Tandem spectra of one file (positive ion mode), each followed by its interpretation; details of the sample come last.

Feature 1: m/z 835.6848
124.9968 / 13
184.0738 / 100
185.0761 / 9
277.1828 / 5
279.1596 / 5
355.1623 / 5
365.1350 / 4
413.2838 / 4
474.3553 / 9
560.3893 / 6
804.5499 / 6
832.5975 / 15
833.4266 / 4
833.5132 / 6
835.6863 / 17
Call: C46H96N2O8P+; most likely C46H95N2O8P as [M+H]+. No structure assigned. Confidence 0.87. It comes off at 10.4 min.
Assigned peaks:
  184.0738 C5H15NO4P+
  279.1596 C16H23O4+
  835.6863 precursor

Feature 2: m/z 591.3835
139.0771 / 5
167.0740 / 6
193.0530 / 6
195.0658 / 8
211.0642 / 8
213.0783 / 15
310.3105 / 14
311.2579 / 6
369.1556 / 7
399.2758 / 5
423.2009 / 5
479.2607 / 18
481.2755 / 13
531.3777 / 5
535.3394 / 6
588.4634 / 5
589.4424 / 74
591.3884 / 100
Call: Best ion formula, uncertain: C32H56NaO8+. A better scan would help confirm this. It comes off at 10.8 min.

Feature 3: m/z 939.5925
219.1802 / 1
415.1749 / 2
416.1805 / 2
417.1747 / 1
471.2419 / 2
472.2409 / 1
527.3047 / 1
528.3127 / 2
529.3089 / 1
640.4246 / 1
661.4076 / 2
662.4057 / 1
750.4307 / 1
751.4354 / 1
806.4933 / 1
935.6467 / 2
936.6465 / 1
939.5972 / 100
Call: [M+Na]+ of C56H84O10; a weak lead is CC(C)(C)c1cc(CCC(=O)OCC(CO)(COC(=O)CCc2cc(C(C)(C)C)c(O)c(C(C)(C)C)c2)COC(=O)CCc2cc(C(C)(C)C)c(O)c(C(C)(C)C)c2)cc(C(C)(C)C)c1O or something close to it. A better scan would help confirm this. Confidence 0.50. It comes off at 10.8 min.
Structure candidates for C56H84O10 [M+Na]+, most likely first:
  CC(C)(C)c1cc(CCC(=O)OCC(CO)(COC(=O)CCc2cc(C(C)(C)C)c(O)c(C(C)(C)C)c2)COC(=O)CCc2cc(C(C)(C)C)c(O)c(C(C)(C)C)c2)cc(C(C)(C)C)c1O (31%)
  COCC(COC(=O)CCc1cc(C(C)C)c(O)c(C(C)(C)C)c1)(COC(=O)CCc1cc(C(C)(C)C)c(O)c(C(C)(C)C)c1)COC(=O)CCc1cc(C(C)(C)C)c(O)c(C(C)(C)C)c1 (5%)
  not listed (64%)
Assigned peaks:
  471.2419 C27H35O7+
  527.3047 C31H43O7+
  529.3089 C36H42NaO2+
  751.4354 C42H64NaO10+ loss of C14H20
  939.5972 precursor

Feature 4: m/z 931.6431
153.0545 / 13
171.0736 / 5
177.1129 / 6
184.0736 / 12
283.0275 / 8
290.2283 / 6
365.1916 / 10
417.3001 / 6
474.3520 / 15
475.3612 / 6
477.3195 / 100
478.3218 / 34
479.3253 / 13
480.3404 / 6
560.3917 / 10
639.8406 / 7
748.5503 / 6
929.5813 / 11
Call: Best ion formula, uncertain: C52H92NaO12+. Confidence 0.66. It comes off at 10.4 min.
Assigned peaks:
  153.0545 C8H9O3+
  283.0275 C6H12NaO11+

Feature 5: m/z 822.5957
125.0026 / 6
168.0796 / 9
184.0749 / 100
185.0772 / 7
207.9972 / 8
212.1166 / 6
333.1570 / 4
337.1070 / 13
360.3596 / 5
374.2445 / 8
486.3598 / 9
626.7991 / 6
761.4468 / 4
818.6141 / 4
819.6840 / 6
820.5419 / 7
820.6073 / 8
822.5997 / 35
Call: Best ion formula, uncertain: C47H85NO8P+. Likely class: Glycerophospholipids. Confidence 0.90. It comes off at 10.6 min.
Assigned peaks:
  168.0796 C5H15NO3P+
  374.2445 C19H37NO4P+
  822.5997 precursor

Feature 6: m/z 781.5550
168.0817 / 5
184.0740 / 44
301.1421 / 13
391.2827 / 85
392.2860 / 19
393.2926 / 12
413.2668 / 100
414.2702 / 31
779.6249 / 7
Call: Ion formula C44H79NO8P+; adduct and structure open. The selected precursor is its M+1 isotope peak. Confidence 0.97. It comes off at 10.5 min.

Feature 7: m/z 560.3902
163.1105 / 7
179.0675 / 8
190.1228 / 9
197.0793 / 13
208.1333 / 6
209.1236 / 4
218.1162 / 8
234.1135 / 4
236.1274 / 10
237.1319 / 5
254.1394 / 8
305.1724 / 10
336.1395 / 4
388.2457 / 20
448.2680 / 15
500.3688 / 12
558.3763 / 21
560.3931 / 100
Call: C31H55NNaO6+; most likely C31H55NO6 as [M+Na]+. No structure assigned. A better scan would help confirm this. Confidence 0.72. It comes off at 10.4 min.
Assigned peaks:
  163.1105 C9H16NaO+
  179.0675 C8H12NaO3+
  190.1228 C12H16NO+
  197.0793 C8H14NaO4+
  208.1333 C12H18NO2+
  234.1135 C13H16NO3+
  237.1319 C10H21O6+
  254.1394 C13H20NO4+
  305.1724 C16H26NaO4+
  388.2457 C21H35NNaO4+ loss of C10H20O2
  448.2680 C23H39NNaO6+ loss of C8H16
  500.3688 C29H51NNaO4+ loss of C2H4O2
  560.3931 precursor

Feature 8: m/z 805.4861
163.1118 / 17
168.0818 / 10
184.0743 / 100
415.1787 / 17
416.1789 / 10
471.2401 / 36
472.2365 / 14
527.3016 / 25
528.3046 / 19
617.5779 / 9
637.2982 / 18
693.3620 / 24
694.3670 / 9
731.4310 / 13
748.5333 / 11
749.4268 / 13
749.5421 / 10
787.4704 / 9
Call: Neutral losses: C4H8 to 749.4268. No confident formula. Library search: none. It comes off at 10.8 min.

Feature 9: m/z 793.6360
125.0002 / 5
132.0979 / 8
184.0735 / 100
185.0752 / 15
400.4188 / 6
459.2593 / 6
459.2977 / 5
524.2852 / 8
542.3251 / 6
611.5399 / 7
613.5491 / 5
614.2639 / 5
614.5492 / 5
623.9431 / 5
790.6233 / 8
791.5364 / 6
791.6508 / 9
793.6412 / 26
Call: C43H90N2O8P+; most likely C43H86NO8P as [M+NH4]+. No structure assigned. A better scan would help confirm this. Confidence 0.82. It comes off at 10.7 min.
Assigned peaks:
  125.0002 C2H6O4P+
  184.0735 C5H15NO4P+
  793.6412 precursor

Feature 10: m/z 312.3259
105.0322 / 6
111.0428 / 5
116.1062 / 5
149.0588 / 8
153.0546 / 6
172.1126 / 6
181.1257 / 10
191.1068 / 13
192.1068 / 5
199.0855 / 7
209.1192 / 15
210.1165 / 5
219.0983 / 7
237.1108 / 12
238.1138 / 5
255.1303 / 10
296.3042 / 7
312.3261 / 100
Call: Best ion formula, uncertain: C20H42NO+. The call may need more than this one scan. It comes off at 10.7 min.

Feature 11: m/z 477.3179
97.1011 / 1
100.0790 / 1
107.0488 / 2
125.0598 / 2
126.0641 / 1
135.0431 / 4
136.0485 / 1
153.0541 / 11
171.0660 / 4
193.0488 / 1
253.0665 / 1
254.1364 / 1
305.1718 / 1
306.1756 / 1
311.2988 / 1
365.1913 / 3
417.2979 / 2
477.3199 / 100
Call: C26H46NaO6+; most likely C26H46O6 as [M+Na]+. No structure assigned. Confidence 0.87. It comes off at 10.3 min.
Structure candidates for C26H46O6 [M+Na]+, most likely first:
  CCCCC(CC)COC(=O)C1CCC(OC(C)=O)CC1C(=O)OCC(CC)CCCC (in silico) (6%)
  CCCCC(CC)COC(=O)C1CC(OC(C)=O)CC(C(=O)OCC(CC)CCCC)C1 (in silico) (4%)
  not listed (90%)
Assigned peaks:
  97.1011 C7H13+
  107.0488 C7H7O+
  125.0598 C7H9O2+
  153.0541 C8H9O3+
  171.0660 C8H11O4+
  305.1718 C16H26NaO4+ loss of C10H20O2
  365.1913 C18H30NaO6+ loss of C8H16
  417.2979 C24H42NaO4+ loss of C2H4O2
  477.3199 precursor

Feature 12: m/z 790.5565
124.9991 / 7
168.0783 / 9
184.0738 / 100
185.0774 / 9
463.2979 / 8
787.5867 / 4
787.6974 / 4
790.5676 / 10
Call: C42H81NO10P+; most likely C42H80NO10P as [M+H]+. No structure assigned. Likely class: Glycerophospholipids. Confidence 0.89. It comes off at 10.1 min.
Assigned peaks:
  124.9991 C2H6O4P+
  168.0783 C5H15NO3P+
  184.0738 C5H15NO4P+
  790.5676 precursor

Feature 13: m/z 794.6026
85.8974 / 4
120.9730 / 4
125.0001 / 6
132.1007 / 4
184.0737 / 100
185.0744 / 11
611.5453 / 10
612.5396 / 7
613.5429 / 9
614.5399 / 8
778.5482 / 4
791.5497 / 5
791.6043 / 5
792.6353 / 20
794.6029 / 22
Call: Probably PC O-38:5, C46H84NO7P, as [M+H]+. Confidence 0.82. It comes off at 10.6 min.
Assigned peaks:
  125.0001 C2H6O4P+
  184.0737 C5H15NO4P+
  612.5396 C40H70NO3+ loss of C6H15O4P
  794.6029 precursor

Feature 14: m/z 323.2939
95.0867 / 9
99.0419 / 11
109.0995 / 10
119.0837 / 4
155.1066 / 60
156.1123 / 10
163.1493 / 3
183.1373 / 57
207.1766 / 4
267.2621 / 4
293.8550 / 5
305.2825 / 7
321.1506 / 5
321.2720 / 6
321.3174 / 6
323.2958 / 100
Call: Best ion formula, uncertain: C21H39O2+. A better scan would help confirm this. Confidence 0.77. It comes off at 10.6 min.
Structure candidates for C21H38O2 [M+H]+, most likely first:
  decyl undec-10-ynoate, C#CCCCCCCCCC(=O)OCCCCCCCCCC (12%)
  3-Hexadecyl-5-methylfuran-2(5H)-one, CCCCCCCCCCCCCCCCC1=CC(C)OC1=O (7%)
  not listed (81%)
Assigned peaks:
  95.0867 C7H11+
  155.1066 C9H15O2+ loss of C12H24
  163.1493 C12H19+ loss of C9H20O2
  183.1373 C11H19O2+ loss of C10H20
  305.2825 C21H37O+ loss of H2O
  323.2958 precursor

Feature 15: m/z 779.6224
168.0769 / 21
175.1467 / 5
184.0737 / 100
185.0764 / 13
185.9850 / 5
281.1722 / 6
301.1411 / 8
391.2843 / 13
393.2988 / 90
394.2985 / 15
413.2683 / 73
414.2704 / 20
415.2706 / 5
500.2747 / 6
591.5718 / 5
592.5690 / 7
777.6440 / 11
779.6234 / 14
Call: Tentatively the lipid PC 34:0 (C42H84NO8P, [M+NH4]+). Confidence 0.65. It comes off at 10.4 min.
Assigned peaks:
  184.0737 C5H15NO4P+
  591.5718 C39H75O3+ loss of C3H13N2O5P
  592.5690 C38H74NO3+ loss of C4H14NO5P
  779.6234 precursor

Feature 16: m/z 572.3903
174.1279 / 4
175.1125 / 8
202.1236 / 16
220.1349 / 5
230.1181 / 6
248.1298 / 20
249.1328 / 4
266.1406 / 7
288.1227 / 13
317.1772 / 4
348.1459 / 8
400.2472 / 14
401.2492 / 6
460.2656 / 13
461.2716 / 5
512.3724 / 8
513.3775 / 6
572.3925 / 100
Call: Neutral losses: C2H4O2 to 512.3724. By mass alone: 174.1279 C12H16N+. No confident formula. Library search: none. It comes off at 10.5 min.

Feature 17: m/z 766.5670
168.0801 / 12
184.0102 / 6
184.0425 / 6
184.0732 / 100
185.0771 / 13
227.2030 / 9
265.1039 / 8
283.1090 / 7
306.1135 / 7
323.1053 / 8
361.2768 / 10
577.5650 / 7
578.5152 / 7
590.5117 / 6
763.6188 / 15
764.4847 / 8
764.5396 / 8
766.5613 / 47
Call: Best ion formula, uncertain: C44H81NO7P+. A better scan would help confirm this. Confidence 0.78. It comes off at 10.7 min.
Assigned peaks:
  184.0732 C5H15NO4P+
  265.1039 C21H13+
  283.1090 C14H20O4P+
  578.5152 C36H68NO4+ loss of C8H13O3P

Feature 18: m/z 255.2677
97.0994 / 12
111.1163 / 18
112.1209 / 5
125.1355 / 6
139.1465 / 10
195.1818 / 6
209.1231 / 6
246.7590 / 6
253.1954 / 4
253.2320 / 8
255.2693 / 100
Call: Best ion formula, uncertain: C17H35O+. It comes off at 10.4 min.

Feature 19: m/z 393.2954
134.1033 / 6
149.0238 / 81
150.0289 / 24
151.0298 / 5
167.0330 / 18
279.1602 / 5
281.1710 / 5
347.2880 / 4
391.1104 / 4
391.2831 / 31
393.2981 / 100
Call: Best ion formula, uncertain: C22H42NaO4+. A better scan would help confirm this. It comes off at 10.4 min.

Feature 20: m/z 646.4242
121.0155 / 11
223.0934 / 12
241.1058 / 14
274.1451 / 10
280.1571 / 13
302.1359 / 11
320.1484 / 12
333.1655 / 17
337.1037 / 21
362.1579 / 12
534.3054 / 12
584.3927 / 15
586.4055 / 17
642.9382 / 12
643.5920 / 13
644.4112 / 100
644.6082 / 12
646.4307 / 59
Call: Best ion formula, uncertain: C35H61NNaO8+. A better scan would help confirm this. Confidence 0.57. It comes off at 10.2 min.
Assigned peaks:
  223.0934 C10H16NaO4+
  274.1451 C16H20NO3+
  280.1571 C15H22NO4+
  302.1359 C15H21NNaO4+
  362.1579 C17H25NNaO6+
  534.3054 C27H45NNaO8+ loss of C8H16
  586.4055 C33H57NNaO6+ loss of C2H4O2
  646.4307 precursor

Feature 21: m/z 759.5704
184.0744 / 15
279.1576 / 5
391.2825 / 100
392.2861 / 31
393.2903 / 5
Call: Best ion formula, uncertain: C44H80NaO8+. Confidence 0.78. It comes off at 10.5 min.

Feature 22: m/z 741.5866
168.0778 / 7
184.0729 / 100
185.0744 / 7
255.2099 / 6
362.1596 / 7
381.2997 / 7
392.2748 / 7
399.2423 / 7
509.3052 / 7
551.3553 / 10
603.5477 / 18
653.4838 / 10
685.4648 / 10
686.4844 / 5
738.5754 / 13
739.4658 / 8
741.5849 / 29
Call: Best ion formula, uncertain: C42H82N2O6P+. A better scan would help confirm this. Confidence 0.67. It comes off at 10.2 min.
Assigned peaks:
  168.0778 C5H15NO3P+
  184.0729 C5H15NO4P+
  255.2099 C19H27+
  741.5849 precursor

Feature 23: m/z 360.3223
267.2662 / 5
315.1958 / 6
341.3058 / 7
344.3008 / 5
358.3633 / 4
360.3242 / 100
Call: Best ion formula, uncertain: C22H43NNaO+. Another ion of the same compound would help confirm this. It comes off at 10.6 min.

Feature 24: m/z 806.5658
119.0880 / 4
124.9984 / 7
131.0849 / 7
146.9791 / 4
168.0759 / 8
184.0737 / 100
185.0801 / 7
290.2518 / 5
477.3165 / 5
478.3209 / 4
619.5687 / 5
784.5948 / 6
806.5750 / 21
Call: C46H81NO8P+; most likely C46H80NO8P as [M+H]+. No structure assigned. Likely class: Glycerophospholipids. Confidence 0.87. It comes off at 10.4 min.
Assigned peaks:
  131.0849 C10H11+
  184.0737 C5H15NO4P+
  185.0801 C9H13O4+
  477.3165 C28H46O4P+
  619.5687 C40H75O4+ loss of C6H6NO4P
  806.5750 precursor

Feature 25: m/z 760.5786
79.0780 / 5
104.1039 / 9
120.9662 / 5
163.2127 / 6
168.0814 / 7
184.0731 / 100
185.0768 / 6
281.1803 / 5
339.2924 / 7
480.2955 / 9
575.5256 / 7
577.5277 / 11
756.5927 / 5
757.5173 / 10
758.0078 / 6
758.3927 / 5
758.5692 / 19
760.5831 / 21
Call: Probably PC 34:2, C42H80NO8P, as [M+H]+. The selected precursor is its M+2 isotope peak. Confidence 0.75. It comes off at 10.3 min.

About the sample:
Organism or sample type: Tunicata
Mass spectrometer: Bruker Maxis qTOF
Preparation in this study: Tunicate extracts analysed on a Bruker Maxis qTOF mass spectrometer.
Study design: Extracts of South African tunicates were profiled by LC-MS/MS for molecular networking. The runs are individual collected specimens with no designed comparison.
Setting: South Africa marine collection
Method: Bruker Maxis qTOF
Material: tunicate extract
Project: South African Tunicate Collection
Repository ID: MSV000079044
